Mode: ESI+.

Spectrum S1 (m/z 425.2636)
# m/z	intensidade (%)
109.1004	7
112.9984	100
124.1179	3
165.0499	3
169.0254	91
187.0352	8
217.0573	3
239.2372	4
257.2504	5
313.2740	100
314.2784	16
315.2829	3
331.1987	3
[M+H]+ of C20H41O7P; a weak lead is CCCCCCCCCCCCCCCC(=O)OCC(O)COP(=O)(O)OC or something close to it. (p = 0.52). It comes off at 6.7 min.
Chance of each structure for C20H41O7P [M+H]+: CCCCCCCCCCCCCCCC(=O)OCC(O)COP(=O)(O)OC: 0.37; CCCCCCCCCCCCCCCC(=O)OC(CO)COP(=O)(O)OC (in silico): 0.05; other: 0.58
Annotated peaks: 109.1004 = C8H13+; 112.9984 = CH6O4P+; 169.0254 = C4H10O5P+; 187.0352 = C4H12O6P+

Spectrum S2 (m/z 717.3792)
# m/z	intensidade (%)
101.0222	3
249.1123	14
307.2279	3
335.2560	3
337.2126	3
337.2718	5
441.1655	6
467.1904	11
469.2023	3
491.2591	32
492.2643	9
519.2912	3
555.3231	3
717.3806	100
Low-mass fragments fit 101.0222 C4H5O3+. It comes off at 6.4 min.

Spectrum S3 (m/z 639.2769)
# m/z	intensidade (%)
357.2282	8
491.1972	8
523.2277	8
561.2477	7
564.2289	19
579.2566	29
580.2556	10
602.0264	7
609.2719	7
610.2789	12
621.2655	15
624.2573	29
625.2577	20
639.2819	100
Precursor loses H2O to 621.2655, C2H4O2 to 579.2566. It comes off at 7.1 min.

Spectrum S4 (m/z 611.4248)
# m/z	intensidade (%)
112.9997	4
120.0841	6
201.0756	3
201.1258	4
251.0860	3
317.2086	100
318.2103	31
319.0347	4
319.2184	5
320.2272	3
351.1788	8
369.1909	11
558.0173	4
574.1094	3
Best ion formula, uncertain: C36H60NaO6+. (p = 0.72). It comes off at 6.3 min.
Annotated peaks: 317.2086 = C20H29O3+; 351.1788 = C19H27O6+

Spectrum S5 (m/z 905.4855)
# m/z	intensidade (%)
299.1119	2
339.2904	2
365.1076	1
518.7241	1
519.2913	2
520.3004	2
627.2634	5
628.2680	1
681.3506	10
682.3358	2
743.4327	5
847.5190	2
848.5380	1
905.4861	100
Best ion formula, uncertain: C46H74NaO16+. This ion alone may not settle the call. It comes off at 7.4 min.

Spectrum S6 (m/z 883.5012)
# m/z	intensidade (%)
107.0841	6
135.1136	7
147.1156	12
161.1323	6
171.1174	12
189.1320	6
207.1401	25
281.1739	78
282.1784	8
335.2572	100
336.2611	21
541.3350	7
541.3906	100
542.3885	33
Ion C46H75O16+, likely [M+H]+ of C46H74O16; structure open. (p = 0.83). It comes off at 7.4 min.
Annotated peaks: 107.0841 = C8H11+; 147.1156 = C11H15+; 161.1323 = C12H17+; 281.1739 = C16H25O4+; 335.2572 = C21H35O3+; 541.3350 = C29H49O9+; 541.3906 = C27H57O10+

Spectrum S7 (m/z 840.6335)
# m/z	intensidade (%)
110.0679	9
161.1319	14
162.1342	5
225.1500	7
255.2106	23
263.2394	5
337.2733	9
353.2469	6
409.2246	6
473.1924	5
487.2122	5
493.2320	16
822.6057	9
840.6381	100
Low-mass fragments fit 161.1319 C12H17+. It comes off at 5.9 min.

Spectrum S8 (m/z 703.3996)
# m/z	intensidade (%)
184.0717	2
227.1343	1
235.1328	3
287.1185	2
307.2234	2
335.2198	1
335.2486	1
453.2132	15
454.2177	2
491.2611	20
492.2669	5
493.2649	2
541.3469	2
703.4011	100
Precursor loses C6H10O5 to 541.3469. It comes off at 7.6 min.

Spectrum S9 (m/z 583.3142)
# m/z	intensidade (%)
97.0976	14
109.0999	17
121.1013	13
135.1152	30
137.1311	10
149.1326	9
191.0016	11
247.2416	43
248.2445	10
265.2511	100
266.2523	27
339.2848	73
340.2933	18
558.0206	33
Not annotated. It comes off at 5.7 min.

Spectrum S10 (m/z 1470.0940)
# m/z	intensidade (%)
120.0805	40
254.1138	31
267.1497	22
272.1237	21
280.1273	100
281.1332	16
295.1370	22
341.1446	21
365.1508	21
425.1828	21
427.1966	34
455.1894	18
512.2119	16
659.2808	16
Low-mass fragments fit 120.0805 C8H10N+. It comes off at 7.3 min.

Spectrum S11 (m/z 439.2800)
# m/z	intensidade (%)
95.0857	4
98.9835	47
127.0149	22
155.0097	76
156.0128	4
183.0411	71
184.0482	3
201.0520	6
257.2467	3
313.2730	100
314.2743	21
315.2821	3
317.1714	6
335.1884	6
Composition C21H44O7P+; not identified further. Class: Glycerophospholipids. (p = 1.00). It comes off at 7.2 min.
Annotated peaks: 95.0857 = C7H11+; 98.9835 = H4O4P+; 127.0149 = C2H8O4P+; 155.0097 = C3H8O5P+; 183.0411 = C5H12O5P+; 201.0520 = C5H14O6P+; 317.1714 = C12H30O7P+

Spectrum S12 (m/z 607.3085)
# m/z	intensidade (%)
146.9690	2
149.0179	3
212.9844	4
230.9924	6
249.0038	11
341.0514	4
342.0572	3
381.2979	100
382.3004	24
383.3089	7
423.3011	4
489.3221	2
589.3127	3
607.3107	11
Likely the lipid SQMG 18:0 (C27H52O11S, [M+Na]+). (p = 0.89). It comes off at 6.7 min.
Annotated peaks: 230.9924 = C6H8NaO6S+; 341.0514 = C11H17O10S+; 381.2979 = C23H41O4+; 607.3107 = C27H52NaO11S+ precursor

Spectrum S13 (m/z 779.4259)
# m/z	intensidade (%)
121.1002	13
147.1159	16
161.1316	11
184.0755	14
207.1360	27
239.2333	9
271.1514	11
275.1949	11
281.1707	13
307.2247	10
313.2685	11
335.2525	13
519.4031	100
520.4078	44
Low-mass fragments fit 161.1316 C12H17+, 147.1159 C11H15+, 121.1002 C9H13+. It comes off at 8.2 min.

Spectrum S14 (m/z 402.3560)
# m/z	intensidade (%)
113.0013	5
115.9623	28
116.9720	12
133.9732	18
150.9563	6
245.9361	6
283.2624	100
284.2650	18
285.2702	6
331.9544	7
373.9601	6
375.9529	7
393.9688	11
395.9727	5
Best ion formula, uncertain: C23H48NO4+. This spectrum alone may not be enough to confirm it. (p = 0.53). It comes off at 6.6 min.
Chance of each structure for C23H48NO4 [M]+: 2-hexadecanoyloxyethyl-bis(2-hydroxyethyl)-methylazanium, CCCCCCCCCCCCCCCC(=O)OCC[N+](C)(CCO)CCO: 0.30; other: 0.70
Annotated peaks: 283.2624 = C18H35O2+

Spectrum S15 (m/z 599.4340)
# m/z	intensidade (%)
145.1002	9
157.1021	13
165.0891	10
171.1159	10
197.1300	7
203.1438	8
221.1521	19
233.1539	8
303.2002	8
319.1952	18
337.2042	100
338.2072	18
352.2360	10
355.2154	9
Low-mass fragments fit 171.1159 C13H15+, 145.1002 C11H13+. It comes off at 9.2 min.

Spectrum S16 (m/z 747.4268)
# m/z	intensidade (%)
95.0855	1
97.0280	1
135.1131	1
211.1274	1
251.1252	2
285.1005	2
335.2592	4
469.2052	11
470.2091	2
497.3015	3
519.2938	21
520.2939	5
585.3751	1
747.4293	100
Low-mass fragments fit 97.0280 C5H5O2+, 95.0855 C7H11+. It comes off at 6.9 min.

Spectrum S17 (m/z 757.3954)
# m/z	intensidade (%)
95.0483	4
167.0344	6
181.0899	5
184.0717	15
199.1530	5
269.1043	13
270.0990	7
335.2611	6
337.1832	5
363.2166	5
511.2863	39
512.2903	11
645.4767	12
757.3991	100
Low-mass fragments fit 95.0483 C6H7O+. It comes off at 9.0 min.

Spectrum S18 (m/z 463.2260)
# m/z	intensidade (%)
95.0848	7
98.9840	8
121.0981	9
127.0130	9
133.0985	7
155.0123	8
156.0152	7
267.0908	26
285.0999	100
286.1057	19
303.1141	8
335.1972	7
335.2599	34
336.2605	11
Low-mass fragments fit 95.0848 C7H11+. It comes off at 5.7 min.

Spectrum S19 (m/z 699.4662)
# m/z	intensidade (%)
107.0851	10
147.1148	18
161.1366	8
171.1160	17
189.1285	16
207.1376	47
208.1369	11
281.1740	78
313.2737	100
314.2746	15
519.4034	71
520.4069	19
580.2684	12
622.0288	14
Precursor loses C6H12O6 to 519.4034. Low-mass fragments fit 171.1160 C13H15+, 107.0851 C8H11+. It comes off at 8.9 min.

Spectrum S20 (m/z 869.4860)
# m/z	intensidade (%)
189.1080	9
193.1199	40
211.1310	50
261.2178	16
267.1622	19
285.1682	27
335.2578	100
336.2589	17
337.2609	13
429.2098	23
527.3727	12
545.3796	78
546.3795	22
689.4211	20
Precursor loses C6H12O6 to 689.4211, C12H20O10 to 545.3796. It comes off at 5.7 min.

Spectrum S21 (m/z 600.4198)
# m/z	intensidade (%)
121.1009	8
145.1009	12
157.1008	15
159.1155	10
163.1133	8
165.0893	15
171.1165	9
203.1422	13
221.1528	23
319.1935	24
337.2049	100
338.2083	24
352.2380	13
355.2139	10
Low-mass fragments fit 159.1155 C12H15+, 157.1008 C12H13+, 121.1009 C9H13+. It comes off at 9.2 min.

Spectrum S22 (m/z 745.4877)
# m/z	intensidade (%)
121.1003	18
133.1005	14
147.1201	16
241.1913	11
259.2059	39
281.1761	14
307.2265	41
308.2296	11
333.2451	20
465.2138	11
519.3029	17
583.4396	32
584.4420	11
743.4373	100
Low-mass fragments fit 133.1005 C10H13+, 121.1003 C9H13+. It comes off at 9.0 min.

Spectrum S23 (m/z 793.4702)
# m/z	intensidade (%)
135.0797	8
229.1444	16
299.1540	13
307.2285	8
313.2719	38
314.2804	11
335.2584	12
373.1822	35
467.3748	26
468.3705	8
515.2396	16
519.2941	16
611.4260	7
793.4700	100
Low-mass fragments fit 135.0797 C9H11O+. It comes off at 7.7 min.

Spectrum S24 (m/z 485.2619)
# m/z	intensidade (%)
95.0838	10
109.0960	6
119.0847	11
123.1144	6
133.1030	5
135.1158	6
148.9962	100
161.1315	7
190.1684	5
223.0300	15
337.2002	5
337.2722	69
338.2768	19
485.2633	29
[M+Na]+ of C23H43O7P; a weak lead is CCCCCC=CCC=CCCCCCCCC(=O)OCC(O)COP(=O)(O)OCC or something close to it. (p = 0.52). It comes off at 6.3 min.
Chance of each structure for C23H43O7P [M+Na]+: CCCCCC=CCC=CCCCCCCCC(=O)OCC(O)COP(=O)(O)OCC: 0.18; CCCCCC=CCC=CCCCCCCCC(=O)OCC(O)COP(=O)(OC)OC (in silico): 0.07; other: 0.75
Annotated peaks: 119.0847 = C9H11+; 135.1158 = C10H15+; 148.9962 = C2H7NaO4P+; 161.1315 = C12H17+; 337.2722 = C21H37O3+; 485.2633 = C23H43NaO7P+ precursor

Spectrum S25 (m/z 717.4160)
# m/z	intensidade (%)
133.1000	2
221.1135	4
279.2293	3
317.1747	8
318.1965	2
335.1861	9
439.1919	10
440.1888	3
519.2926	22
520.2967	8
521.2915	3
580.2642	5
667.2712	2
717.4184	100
Low-mass fragments fit 133.1000 C10H13+. It comes off at 8.2 min.

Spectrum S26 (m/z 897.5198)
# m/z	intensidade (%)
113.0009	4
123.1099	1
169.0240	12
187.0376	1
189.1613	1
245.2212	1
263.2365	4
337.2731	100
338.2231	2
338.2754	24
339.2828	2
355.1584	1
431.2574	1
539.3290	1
Best ion formula, uncertain: C44H83O14P2+. It comes off at 5.9 min.

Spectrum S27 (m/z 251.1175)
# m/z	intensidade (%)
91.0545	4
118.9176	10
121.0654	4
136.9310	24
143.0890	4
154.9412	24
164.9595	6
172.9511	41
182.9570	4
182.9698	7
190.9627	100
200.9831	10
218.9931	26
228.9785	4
Reads as inorganic or metal-containing ion. (p = 0.80). It comes off at 6.4 min.

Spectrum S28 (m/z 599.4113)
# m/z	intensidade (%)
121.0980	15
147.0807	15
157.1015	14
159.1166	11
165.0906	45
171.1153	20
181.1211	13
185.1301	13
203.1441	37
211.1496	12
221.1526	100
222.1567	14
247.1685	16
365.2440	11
Low-mass fragments fit 171.1153 C13H15+, 165.0906 C10H13O2+. It comes off at 7.2 min.

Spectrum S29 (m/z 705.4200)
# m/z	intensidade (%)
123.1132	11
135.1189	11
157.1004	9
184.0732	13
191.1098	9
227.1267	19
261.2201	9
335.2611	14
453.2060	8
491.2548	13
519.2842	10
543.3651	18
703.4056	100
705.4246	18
Low-mass fragments fit 157.1004 C12H13+. It comes off at 7.7 min.

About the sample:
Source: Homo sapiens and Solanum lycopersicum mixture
Instrument: maXis
Study design: Benchmark dataset of defined mixtures of four extracts (NIST human serum, two human fecal samples, tomato seedling) at different ratios, run in triplicate. Three chromatographic conditions were run on a qTOF to test ordination methods.
Extract: 70/30 methanol/water, SPE Oasis HLB
Material: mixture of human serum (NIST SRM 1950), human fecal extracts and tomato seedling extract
Serum percent: 0
Study: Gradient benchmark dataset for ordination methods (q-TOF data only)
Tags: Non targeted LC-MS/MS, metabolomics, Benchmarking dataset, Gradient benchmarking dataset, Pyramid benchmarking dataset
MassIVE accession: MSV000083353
